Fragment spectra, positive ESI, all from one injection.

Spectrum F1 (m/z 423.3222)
m/z 130.0656, 100 (C9H8N+) | 168.1021, 44 (C9H14NO2+) | 180.1024, 29 (C10H14NO2+) | 114.0917, 19 (C6H12NO+) | 131.0688, 18 | 293.1863, 18 (C16H25N2O3+) | 405.3118, 10 (C24H41N2O3+ loss of H2O) | 131.1183, 10 (C6H15N2O+) | 169.1058, 10 | 95.0857, 9 (C7H11+) | 81.0701, 8 (C6H9+) | 90.9768, 8 | 353.2485, 8 | 115.0869, 7 (C5H11N2O+) | 257.1905, 7 | 371.2585, 7 | 294.1896, 7 | 255.1497, 6
Annotation?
Ion C24H43N2O4+, likely [M+H]+ of C24H42N2O4; structure open. This scan alone may not settle the call. (p = 0.82). RT 4.2 min.

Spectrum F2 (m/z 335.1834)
m/z 335.1833, 100 (C17H28NaO5+ precursor) | 95.0857, 15 (C7H11+) | 90.9768, 12 | 81.0701, 9 (C6H9+) | 109.1014, 9 (C8H13+) | 229.1437, 8 (C12H21O4+) | 299.2004, 7 | 105.0703, 7 (C8H9+) | 111.0807, 7 (C7H11O+) | 97.1014, 7 (C7H13+) | 169.1590, 7 (C11H21O+) | 133.1016, 7 (C10H13+) | 119.0859, 7 (C9H11+) | 159.1169, 6 (C12H15+) | 161.1329, 6 (C12H17+) | 83.0857, 6 (C6H11+) | 69.0703, 6 (C5H9+) | 93.0700, 5 (C7H9+)
Best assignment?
[M+Na]+ of C17H28O5; best candidate, uncertain: Arteether, CCOC1OC2OC3(C)CCC4C(C)CCC(C1C)C24OO3. This scan alone may not settle the call. (p = 0.53). RT 4.2 min.
Candidates for C17H28O5 [M+Na]+, with the chance of each: Arteether, CCOC1OC2OC3(C)CCC4C(C)CCC(C1C)C24OO3: 53% | other: 47%

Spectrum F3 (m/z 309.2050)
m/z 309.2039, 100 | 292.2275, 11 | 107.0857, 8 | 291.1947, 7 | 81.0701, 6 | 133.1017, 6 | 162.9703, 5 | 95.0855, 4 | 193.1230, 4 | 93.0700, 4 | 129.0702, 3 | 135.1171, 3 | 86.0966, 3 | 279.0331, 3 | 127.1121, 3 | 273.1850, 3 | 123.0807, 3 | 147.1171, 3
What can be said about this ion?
Losses from the precursor: H2O to 291.1947, 2 H2O to 273.1850. By mass alone: 147.1171 C11H15+, 135.1171 C10H15+, 133.1017 C10H13+, 127.1121 C8H15O+, 123.0807 C8H11O+, 107.0857 C8H11+, 95.0855 C7H11+, 93.0700 C7H9+, 86.0966 C5H12N+, 81.0701 C6H9+. RT 4.3 min.

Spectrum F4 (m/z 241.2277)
m/z 241.2277, 100 (C14H29N2O+ precursor) | 73.0400, 89 (C2H5N2O+) | 69.0703, 16 (C5H9+) | 61.0402, 15 | 97.1014, 11 (C7H13+) | 83.0857, 9 (C6H11+) | 95.0856, 9 (C7H11+) | 57.0704, 8 (C4H9+) | 198.2220, 7 (C13H28N+ loss of HNCO) | 81.0700, 6 (C6H9+) | 111.1171, 6 (C8H15+) | 55.0548, 6 (C4H7+) | 107.0857, 5 (C8H11+) | 71.0859, 5 (C5H11+) | 159.9694, 5 | 123.0806, 4 (C8H11O+) | 121.1014, 3 | 223.1698, 3
Which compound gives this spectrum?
Ion C14H29N2O+, likely [M+H]+ of C14H28N2O; structure open. (p = 0.86). RT 4.3 min.
Candidates for C14H28N2O [M+H]+, with the chance of each: 4-undecylimidazolidin-2-one, CCCCCCCCCCCC1CNC(=O)N1: 8% | 5,5-dipentyl-1,3-diazinan-2-one, CCCCCC1(CCCCC)CNC(=O)NC1: 7% | 4,5,6-tri(propan-2-yl)-1,3-diazepan-2-one, CC(C)C1CNC(=O)NC(C(C)C)C1C(C)C: 4% | CCCCCC1(CCCCC)CCNC(=O)N1 (in silico): 3% | other: 78%

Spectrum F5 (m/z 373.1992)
m/z 373.1988, 100 (C20H30NaO5+ precursor) | 355.1884, 88 (C20H28NaO4+ loss of H2O) | 90.9768, 62 | 121.1016, 21 (C9H13+) | 109.1014, 18 (C8H13+) | 93.0700, 17 (C7H9+) | 81.0701, 17 (C6H9+) | 107.0859, 15 (C8H11+) | 357.2048, 15 | 355.2641, 14 | 133.1016, 13 (C10H13+) | 149.0603, 13 (C9H9O2+) | 356.1913, 13 | 303.1958, 12 (C19H27O3+ loss of CH3NaO2) | 208.0691, 12 | 145.1014, 12 (C11H13+) | 141.0909, 11 (C8H13O2+) | 279.2319, 11
Identity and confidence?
Ion C20H30NaO5+, likely [M+Na]+ of C20H30O5; structure open. (p = 0.80). RT 4.3 min.

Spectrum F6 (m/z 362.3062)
m/z 362.3057, 100 (C23H40NO2+ precursor) | 91.0543, 38 (C7H7+) | 270.2430, 20 (C16H32NO2+ loss of C7H8) | 119.0859, 14 (C9H11+) | 58.0656, 14 (C3H8N+) | 90.9767, 5 | 295.0891, 3 | 271.2459, 3 | 92.0577, 3 | 158.9643, 2 | 242.2113, 2 (C14H28NO2+) | 120.0890, 1 | 95.0856, 1 | 109.1015, 1 | 135.1170, 1 | 121.1014, 1 | 345.2432, 1 | 97.0648, 1
Identity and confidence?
Tentatively C[N+](C)(CCCCCCCCCCCCCC(=O)O)Cc1ccccc1 or a related isomer (C23H40NO2, [M]+). (p = 0.69). RT 4.3 min.
Candidates for C23H40NO2 [M]+, with the chance of each: C[N+](C)(CCCCCCCCCCCCCC(=O)O)Cc1ccccc1: 69% | other: 31%

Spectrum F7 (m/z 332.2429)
m/z 149.0600, 100 (C9H9O2+) | 143.1071, 75 (C8H15O2+) | 279.1959, 34 (C17H27O3+ loss of 2 H2O + NH3) | 251.2009, 32 (C16H27O2+ loss of CH7NO3) | 95.0857, 32 (C7H11+) | 125.0963, 25 (C8H13O+) | 107.0857, 19 (C8H11+) | 97.1013, 19 (C7H13+) | 153.0912, 19 (C9H13O2+) | 297.2063, 16 (C17H29O4+ loss of H2O + NH3) | 81.0702, 16 (C6H9+) | 109.1015, 15 (C8H13+) | 93.0700, 14 (C7H9+) | 69.0703, 13 (C5H9+) | 121.1014, 13 (C9H13+) | 123.1171, 12 (C9H15+) | 113.0599, 11 (C6H9O2+) | 83.0858, 11 (C6H11+)
Which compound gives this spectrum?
Tentatively 5-oxoheptadecanedioic acid, O=C(O)CCCCCCCCCCCC(=O)CCCC(=O)O or a related isomer (C17H30O5, [M+NH4]+). (p = 0.51). RT 4.3 min.
Candidates for C17H30O5 [M+NH4]+, with the chance of each: 9-oxoheptadecanedioic acid, O=C(O)CCCCCCCC(=O)CCCCCCCC(=O)O: 30% | 5-oxoheptadecanedioic acid, O=C(O)CCCCCCCCCCCC(=O)CCCC(=O)O: 4% | 6-oxoheptadecanedioic acid, O=C(O)CCCCCCCCCCC(=O)CCCCC(=O)O: 3% | other: 63%

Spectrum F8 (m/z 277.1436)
m/z 171.1383, 100 | 277.1437, 62 (C16H21O4+ precursor) | 195.1175, 32 (C15H15+ loss of CH6O4) | 213.1277, 29 (C15H17O+ loss of CH2O2 + H2O) | 160.9733, 25 | 81.0702, 24 (C6H9+) | 157.0499, 17 (C7H9O4+) | 185.1329, 13 (C14H17+ loss of C2H4O4) | 172.1416, 13 | 57.0704, 12 (C4H9+) | 109.1016, 10 (C8H13+) | 145.0652, 10 (C10H9O+) | 143.0862, 8 (C11H11+) | 129.0700, 8 (C10H9+) | 167.0857, 8 (C13H11+) | 67.0546, 7 (C5H7+) | 214.1309, 7 | 95.0857, 7 (C7H11+)
What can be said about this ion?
The ion is C16H21O4+. (p = 0.90). RT 4.3 min.

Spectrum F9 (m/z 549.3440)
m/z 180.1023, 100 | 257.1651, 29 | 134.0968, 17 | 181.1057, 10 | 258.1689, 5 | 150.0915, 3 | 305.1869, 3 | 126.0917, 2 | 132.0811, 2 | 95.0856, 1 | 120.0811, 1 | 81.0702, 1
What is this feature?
Tentative formulas, best first: C32H45N4O4+ (score 0.37, explains 100%). By mass alone: 134.0968 C9H12N+. RT 4.3 min.

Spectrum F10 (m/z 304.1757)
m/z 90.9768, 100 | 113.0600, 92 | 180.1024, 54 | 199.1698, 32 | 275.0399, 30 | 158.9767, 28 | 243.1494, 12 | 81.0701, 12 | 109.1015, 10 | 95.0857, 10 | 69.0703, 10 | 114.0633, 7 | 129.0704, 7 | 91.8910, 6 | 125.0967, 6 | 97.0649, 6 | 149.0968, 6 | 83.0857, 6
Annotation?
The ion is C14H26NO6+. This scan alone may not settle the call. Much of the strong signal is not assigned to this ion. RT 4.4 min.

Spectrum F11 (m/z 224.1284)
m/z 224.1284, 100 (C12H18NO3+ precursor) | 141.9590, 39 | 165.0549, 36 (C9H9O3+ loss of C3H9N) | 113.9640, 35 | 93.0700, 30 (C7H9+) | 159.9694, 21 | 121.0651, 18 (C8H9O+) | 58.0657, 14 (C3H8N+) | 79.0545, 13 (C6H7+) | 60.0813, 6 (C3H10N+) | 95.0857, 6 (C7H11+) | 131.9747, 5 | 200.9728, 5 | 91.0544, 5 (C7H7+) | 155.9751, 5 | 109.1014, 5 (C8H13+) | 137.9645, 5 | 143.9972, 4
What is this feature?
The ion is C12H18NO3+. (p = 1.00). RT 4.4 min.

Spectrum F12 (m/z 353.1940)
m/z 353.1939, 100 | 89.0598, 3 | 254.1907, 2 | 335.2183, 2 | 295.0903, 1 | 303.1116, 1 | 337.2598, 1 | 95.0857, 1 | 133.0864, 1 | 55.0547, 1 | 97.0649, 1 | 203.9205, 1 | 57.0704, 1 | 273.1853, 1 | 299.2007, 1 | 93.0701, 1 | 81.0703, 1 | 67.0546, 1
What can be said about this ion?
Ion formula probably C17H30NaO6+. Another ion of the same compound would help confirm this. RT 4.4 min.

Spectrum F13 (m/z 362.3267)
m/z 362.3270, 100 (C20H44NO4+ precursor) | 300.2900, 46 (C18H38NO2+ loss of C2H6O2) | 295.0892, 32 | 90.9767, 31 | 158.9642, 13 | 91.0543, 12 (C7H7+) | 146.1180, 10 (C7H16NO2+) | 119.0859, 9 (C9H11+) | 256.2634, 9 (C16H34NO+) | 125.0965, 8 (C8H13O+) | 97.0651, 8 (C6H9O+) | 270.2430, 6 | 95.0856, 6 (C7H11+) | 105.0702, 6 (C8H9+) | 155.1071, 6 (C9H15O2+) | 132.1023, 5 (C6H14NO2+) | 220.0794, 5 | 57.0704, 5 (C4H9+)
What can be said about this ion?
Ion formula probably C20H44NO4+. This scan alone may not settle the call. (p = 0.69). RT 4.4 min.
Candidates for C20H43NO4 [M+H]+, with the chance of each: CCCCCCCCCCCCN(CCOCCO)CCOCCO: 31% | other: 69%

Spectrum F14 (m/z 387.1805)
m/z 105.0701, 100 (C8H9+) | 369.2430, 44 | 370.2463, 13 | 121.0651, 12 (C8H9O+) | 93.0700, 11 (C7H9+) | 107.0858, 10 (C8H11+) | 106.0733, 9 | 335.2224, 9 | 133.0862, 9 | 341.2478, 8 | 81.0701, 8 (C6H9+) | 91.8907, 8 | 121.1014, 7 (C9H13+) | 352.3209, 7 | 89.0600, 6 | 369.3470, 6 | 203.1438, 6 (C14H19O+) | 133.1014, 5 (C10H13+)
What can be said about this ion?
Ion C22H27O6+, likely [M+H]+ of C22H26O6; structure open. (p = 0.72). RT 4.5 min.
Candidates for C22H26O6 [M+H]+, with the chance of each: Cc1ccc(C2OC3COC(c4ccc(C)cc4)OC3C(C(O)CO)O2)cc1: 38% | Cc1cccc(C2OC3COC(c4cccc(C)c4)OC3C(C(O)CO)O2)c1: 3% | other: 59%

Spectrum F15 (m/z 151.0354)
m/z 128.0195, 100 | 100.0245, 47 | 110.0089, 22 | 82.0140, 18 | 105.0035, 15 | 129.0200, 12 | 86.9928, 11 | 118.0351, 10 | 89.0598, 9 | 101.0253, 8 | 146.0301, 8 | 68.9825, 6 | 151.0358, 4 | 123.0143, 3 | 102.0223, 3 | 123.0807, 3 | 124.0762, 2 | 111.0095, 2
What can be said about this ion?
Probably not a sample metabolite as such: magnesium adduct ion, MgC5H7N2O2+. (p = 0.79). RT 4.5 min.

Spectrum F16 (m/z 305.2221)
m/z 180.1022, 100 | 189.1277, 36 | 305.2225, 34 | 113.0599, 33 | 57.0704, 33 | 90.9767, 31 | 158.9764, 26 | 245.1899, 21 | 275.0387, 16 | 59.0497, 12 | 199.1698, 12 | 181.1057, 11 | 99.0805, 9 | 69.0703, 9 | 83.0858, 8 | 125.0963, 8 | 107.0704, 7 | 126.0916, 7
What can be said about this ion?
Tentative formulas, best first: C18H29N2O2+ (score 0.13, explains 75%). By mass alone: 126.0916 C7H12NO+, 125.0963 C8H13O+, 113.0599 C6H9O2+, 99.0805 C6H11O+, 83.0858 C6H11+, 69.0703 C5H9+, 59.0497 C3H7O+, 57.0704 C4H9+. RT 4.5 min.

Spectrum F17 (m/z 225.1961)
m/z 225.1964, 100 (C13H25N2O+ precursor) | 182.1907, 58 (C12H24N+ loss of HNCO) | 90.9767, 28 | 126.1280, 23 (C8H16N+ loss of C5H9NO) | 141.1026, 9 (C7H13N2O+ loss of C6H12) | 109.1015, 8 (C8H13+) | 183.1942, 8 | 91.0543, 8 (C7H7+) | 165.0549, 7 | 93.0699, 7 (C7H9+) | 73.0399, 7 (C2H5N2O+) | 165.1640, 6 (C12H21+ loss of CH4N2O) | 95.0856, 6 (C7H11+) | 83.0857, 6 (C6H11+) | 69.0703, 5 (C5H9+) | 162.0075, 5 | 97.1013, 5 (C7H13+) | 161.9697, 5
Annotation?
Ion formula probably C13H25N2O+. The call may need more than this one scan. (p = 0.78). RT 4.5 min.

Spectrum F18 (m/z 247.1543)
m/z 89.0235, 100 (C3H5O3+) | 124.0872, 40 | 71.0131, 19 (C3H3O2+) | 57.0704, 17 (C4H9+) | 145.0863, 8 (C7H13O3+) | 93.0701, 4 | 147.1175, 3 | 107.0859, 3 | 127.0791, 3 | 233.1779, 3 | 81.0702, 3 | 113.0599, 3 | 101.0601, 2 | 116.0316, 2 | 215.2350, 2 | 117.9624, 2 | 108.1279, 2 | 121.1018, 2
What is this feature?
[M+H]+ of C12H22O5; best candidate, uncertain: dibutyl (s)-malate, CCCCOC(=O)CC(O)C(=O)OCCCC. Class: Hydroxy acids and derivatives. (p = 0.65). RT 4.5 min.
Candidates for C12H22O5 [M+H]+, with the chance of each: dibutyl (s)-malate, CCCCOC(=O)CC(O)C(=O)OCCCC: 65% | other: 35%

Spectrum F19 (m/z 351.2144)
m/z 351.2148, 100 (C18H32NaO5+ precursor) | 90.9768, 15 | 95.0857, 7 (C7H11+) | 109.0649, 6 (C7H9O+) | 279.2325, 6 | 81.0701, 5 (C6H9+) | 93.0702, 5 (C7H9+) | 109.1013, 4 (C8H13+) | 137.0964, 4 (C9H13O+) | 85.1014, 4 (C6H13+) | 67.0547, 4 (C5H7+) | 108.8877, 4 | 179.1071, 4 (C11H15O2+) | 183.1740, 4 (C12H23O+) | 288.7933, 3 | 135.1168, 3 (C10H15+) | 212.2539, 3 | 91.0543, 3 (C7H7+)
Identity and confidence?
Ion C18H32NaO5+, likely [M+Na]+ of C18H32O5; structure open. Another ion of the same compound would help confirm this. (p = 0.86). RT 4.5 min.

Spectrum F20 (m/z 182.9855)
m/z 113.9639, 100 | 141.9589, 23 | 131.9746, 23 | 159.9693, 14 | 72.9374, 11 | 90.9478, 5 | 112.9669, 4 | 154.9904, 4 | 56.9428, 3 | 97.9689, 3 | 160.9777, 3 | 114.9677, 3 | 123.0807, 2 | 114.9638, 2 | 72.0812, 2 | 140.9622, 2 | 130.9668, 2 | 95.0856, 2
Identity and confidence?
Reads as inorganic or metal-containing ion. (p = 0.80). RT 4.6 min.

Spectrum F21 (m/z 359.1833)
m/z 359.1831, 100 (C19H28NaO5+ precursor) | 163.0754, 64 (C10H11O2+) | 88.0217, 31 | 105.0336, 19 (C7H5O+) | 318.9274, 13 | 69.0703, 10 (C5H9+) | 91.8905, 9 | 109.1013, 8 (C8H13+) | 305.2115, 8 | 137.0967, 8 (C9H13O+) | 95.0853, 8 (C7H11+) | 67.0546, 7 (C5H7+) | 143.0824, 7 | 123.0808, 7 (C8H11O+) | 354.7544, 6 | 97.0650, 6 (C6H9O+) | 247.9785, 6 | 110.8978, 6
Identity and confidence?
Ion C19H28NaO5+, likely [M+Na]+ of C19H28O5; structure open. Another ion of the same compound would help confirm this. (p = 0.84). RT 4.6 min.

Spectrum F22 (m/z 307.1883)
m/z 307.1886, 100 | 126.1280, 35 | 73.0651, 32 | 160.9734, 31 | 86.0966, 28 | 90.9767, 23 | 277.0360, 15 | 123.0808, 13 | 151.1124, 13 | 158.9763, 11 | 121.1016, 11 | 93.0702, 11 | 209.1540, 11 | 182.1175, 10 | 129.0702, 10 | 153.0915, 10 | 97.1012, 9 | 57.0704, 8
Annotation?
By mass alone: 153.0915 C9H13O2+, 151.1124 C10H15O+, 126.1280 C8H16N+, 123.0808 C8H11O+, 121.1016 C9H13+, 97.1012 C7H13+, 93.0702 C7H9+, 86.0966 C5H12N+, 73.0651 C4H9O+, 57.0704 C4H9+. RT 4.6 min.

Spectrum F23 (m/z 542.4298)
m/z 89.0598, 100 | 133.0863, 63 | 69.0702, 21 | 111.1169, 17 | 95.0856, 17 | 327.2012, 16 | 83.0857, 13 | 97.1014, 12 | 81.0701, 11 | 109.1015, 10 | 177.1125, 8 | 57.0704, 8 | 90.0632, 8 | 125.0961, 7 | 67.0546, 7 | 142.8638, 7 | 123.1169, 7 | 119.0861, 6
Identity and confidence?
By mass alone: 133.0863 C6H13O3+, 125.0961 C8H13O+, 123.1169 C9H15+, 119.0861 C9H11+, 111.1169 C8H15+, 109.1015 C8H13+, 97.1014 C7H13+, 95.0856 C7H11+, 89.0598 C4H9O2+, 83.0857 C6H11+, 81.0701 C6H9+, 69.0702 C5H9+, 67.0546 C5H7+, 57.0704 C4H9+. RT 4.6 min.

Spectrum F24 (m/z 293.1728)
m/z 293.1724, 100 (C15H26NaO4+ precursor) | 90.9768, 27 | 95.0856, 14 (C7H11+) | 93.0700, 11 (C7H9+) | 158.9642, 11 | 121.1015, 10 (C9H13+) | 81.0701, 10 (C6H9+) | 107.0493, 10 (C7H7O+) | 163.1120, 10 (C11H15O+) | 157.0495, 9 (C7H9O4+) | 151.1121, 9 (C10H15O+) | 149.0235, 9 | 123.0805, 8 (C8H11O+) | 177.1277, 8 (C12H17O+) | 275.2007, 8 | 168.1020, 8 | 133.1016, 8 (C10H13+) | 67.0546, 8 (C5H7+)
What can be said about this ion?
Ion C15H26NaO4+, likely [M+Na]+ of C15H26O4; structure open. This scan alone may not settle the call. (p = 0.87). RT 4.6 min.

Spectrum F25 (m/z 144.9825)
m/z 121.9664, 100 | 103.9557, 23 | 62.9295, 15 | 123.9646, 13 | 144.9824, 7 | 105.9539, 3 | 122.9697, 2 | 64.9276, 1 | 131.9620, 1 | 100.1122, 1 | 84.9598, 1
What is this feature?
Reads as inorganic or metal-containing ion. (p = 0.80). RT 4.6 min.

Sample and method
Organism or sample type: Homo sapiens
Instrument: Q Exactive
Study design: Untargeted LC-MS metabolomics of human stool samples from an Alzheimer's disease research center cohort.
Material: stool
Study: U19 Stanford ADRC Samples
